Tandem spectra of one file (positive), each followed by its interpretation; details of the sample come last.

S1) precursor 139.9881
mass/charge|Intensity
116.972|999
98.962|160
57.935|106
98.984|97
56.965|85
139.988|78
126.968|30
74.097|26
Reads as inorganic or metal-containing ion. It comes off at 10.5 min.

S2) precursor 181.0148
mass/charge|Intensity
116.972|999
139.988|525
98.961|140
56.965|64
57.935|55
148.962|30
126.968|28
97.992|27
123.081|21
Reads as inorganic or metal-containing ion. It comes off at 10.5 min.

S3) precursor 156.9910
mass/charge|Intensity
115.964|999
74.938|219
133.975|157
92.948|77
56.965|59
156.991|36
Reads as inorganic or metal-containing ion. It comes off at 10.5 min.

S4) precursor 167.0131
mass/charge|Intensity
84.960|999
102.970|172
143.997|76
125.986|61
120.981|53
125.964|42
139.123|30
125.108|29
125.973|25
Reads as inorganic or metal-containing ion. It comes off at 10.5 min.

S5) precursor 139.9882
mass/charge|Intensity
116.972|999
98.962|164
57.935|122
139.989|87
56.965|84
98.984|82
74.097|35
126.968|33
Reads as inorganic or metal-containing ion. This scan alone may not settle the call. It comes off at 10.5 min.

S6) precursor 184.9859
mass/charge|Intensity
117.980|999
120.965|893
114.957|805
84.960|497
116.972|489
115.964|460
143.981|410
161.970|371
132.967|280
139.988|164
Reads as inorganic or metal-containing ion. It comes off at 10.6 min.

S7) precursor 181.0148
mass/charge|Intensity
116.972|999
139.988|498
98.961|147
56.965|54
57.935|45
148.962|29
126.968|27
Reads as inorganic or metal-containing ion. It comes off at 10.6 min.

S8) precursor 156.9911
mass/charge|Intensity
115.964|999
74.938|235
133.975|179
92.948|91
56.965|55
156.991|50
Reads as inorganic or metal-containing ion. It comes off at 10.6 min.

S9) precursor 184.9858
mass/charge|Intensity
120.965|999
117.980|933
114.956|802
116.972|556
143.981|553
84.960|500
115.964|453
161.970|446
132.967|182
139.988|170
Reads as inorganic or metal-containing ion. It comes off at 10.6 min.

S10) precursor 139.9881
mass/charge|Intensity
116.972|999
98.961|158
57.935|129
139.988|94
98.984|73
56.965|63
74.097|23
Reads as nickel adduct ion (NiC4H6N2+). It comes off at 10.6 min.

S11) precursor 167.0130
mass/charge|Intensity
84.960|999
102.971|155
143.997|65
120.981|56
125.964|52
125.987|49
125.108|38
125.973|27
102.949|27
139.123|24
Reads as calcium adduct ion (CaC5H7N2O2+). It comes off at 10.7 min.

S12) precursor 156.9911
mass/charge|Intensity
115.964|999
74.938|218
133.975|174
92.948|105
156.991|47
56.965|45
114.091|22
Reads as inorganic or metal-containing ion. It comes off at 10.7 min.

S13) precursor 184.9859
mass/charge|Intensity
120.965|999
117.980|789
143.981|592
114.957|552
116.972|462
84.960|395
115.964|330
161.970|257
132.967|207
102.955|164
Reads as inorganic or metal-containing ion. It comes off at 10.7 min.

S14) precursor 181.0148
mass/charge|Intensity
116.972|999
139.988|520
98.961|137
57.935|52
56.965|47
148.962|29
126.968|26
Reads as inorganic or metal-containing ion. It comes off at 10.7 min.

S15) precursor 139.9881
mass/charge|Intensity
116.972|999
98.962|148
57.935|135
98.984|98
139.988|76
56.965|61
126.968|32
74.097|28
Reads as inorganic or metal-containing ion. It comes off at 10.7 min.

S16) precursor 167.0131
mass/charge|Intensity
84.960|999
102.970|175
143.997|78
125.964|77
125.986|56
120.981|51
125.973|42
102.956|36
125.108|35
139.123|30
Reads as inorganic or metal-containing ion. It comes off at 10.8 min.

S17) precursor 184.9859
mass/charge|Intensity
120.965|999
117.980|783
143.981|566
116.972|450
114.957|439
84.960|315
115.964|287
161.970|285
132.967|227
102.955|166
Reads as inorganic or metal-containing ion. It comes off at 10.8 min.

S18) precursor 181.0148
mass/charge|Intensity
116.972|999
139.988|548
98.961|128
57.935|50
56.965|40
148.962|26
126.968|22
Reads as inorganic or metal-containing ion. It comes off at 10.8 min.

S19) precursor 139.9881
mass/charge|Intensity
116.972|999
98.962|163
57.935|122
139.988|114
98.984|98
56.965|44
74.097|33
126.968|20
Reads as inorganic or metal-containing ion. It comes off at 10.8 min.

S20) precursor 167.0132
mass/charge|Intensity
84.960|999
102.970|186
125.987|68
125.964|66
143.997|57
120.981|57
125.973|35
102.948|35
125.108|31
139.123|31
Reads as inorganic or metal-containing ion. It comes off at 10.9 min.

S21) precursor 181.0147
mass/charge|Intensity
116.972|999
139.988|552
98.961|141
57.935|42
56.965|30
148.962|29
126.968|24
Reads as inorganic or metal-containing ion. It comes off at 10.9 min.

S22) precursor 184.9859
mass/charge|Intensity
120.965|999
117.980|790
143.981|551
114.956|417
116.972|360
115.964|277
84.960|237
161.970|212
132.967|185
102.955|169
Reads as inorganic or metal-containing ion. It comes off at 10.9 min.

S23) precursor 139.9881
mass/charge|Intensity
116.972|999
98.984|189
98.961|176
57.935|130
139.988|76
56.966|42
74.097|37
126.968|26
Reads as inorganic or metal-containing ion. It comes off at 10.9 min.

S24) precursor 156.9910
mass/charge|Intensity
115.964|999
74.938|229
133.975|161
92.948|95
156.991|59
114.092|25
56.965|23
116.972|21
Reads as inorganic or metal-containing ion. It comes off at 11.0 min.

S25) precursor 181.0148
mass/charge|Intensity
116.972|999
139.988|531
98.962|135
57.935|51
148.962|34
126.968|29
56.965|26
Reads as inorganic or metal-containing ion. It comes off at 11.0 min.

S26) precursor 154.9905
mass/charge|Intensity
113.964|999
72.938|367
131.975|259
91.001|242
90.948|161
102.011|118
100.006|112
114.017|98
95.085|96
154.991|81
Reads as iron adduct ion (FeC4H7N2O+). It comes off at 11.0 min.

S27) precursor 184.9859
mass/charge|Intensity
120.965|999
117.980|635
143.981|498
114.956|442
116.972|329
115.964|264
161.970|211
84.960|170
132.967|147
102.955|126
Reads as inorganic or metal-containing ion. It comes off at 11.0 min.

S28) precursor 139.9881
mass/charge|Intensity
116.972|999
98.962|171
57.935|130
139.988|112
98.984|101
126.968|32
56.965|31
Reads as inorganic or metal-containing ion. It comes off at 11.0 min.

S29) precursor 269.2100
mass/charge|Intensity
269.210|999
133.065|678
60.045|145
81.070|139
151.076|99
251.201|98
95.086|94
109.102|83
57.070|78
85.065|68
Unknown. It comes off at 11.0 min.

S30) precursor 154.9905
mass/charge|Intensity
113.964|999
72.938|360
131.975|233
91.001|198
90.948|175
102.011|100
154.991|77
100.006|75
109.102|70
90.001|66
Reads as iron adduct ion (FeC4H7N2O+). It comes off at 11.1 min.

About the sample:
MS platform: Q Exactive
Study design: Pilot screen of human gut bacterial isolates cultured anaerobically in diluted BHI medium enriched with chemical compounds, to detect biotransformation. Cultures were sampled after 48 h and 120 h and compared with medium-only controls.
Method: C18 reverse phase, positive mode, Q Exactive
Run type: medium control
Extract: methanol-water (1:1)
Setting: anaerobic culture
Medium: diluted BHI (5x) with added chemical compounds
Time: 48 h
Project: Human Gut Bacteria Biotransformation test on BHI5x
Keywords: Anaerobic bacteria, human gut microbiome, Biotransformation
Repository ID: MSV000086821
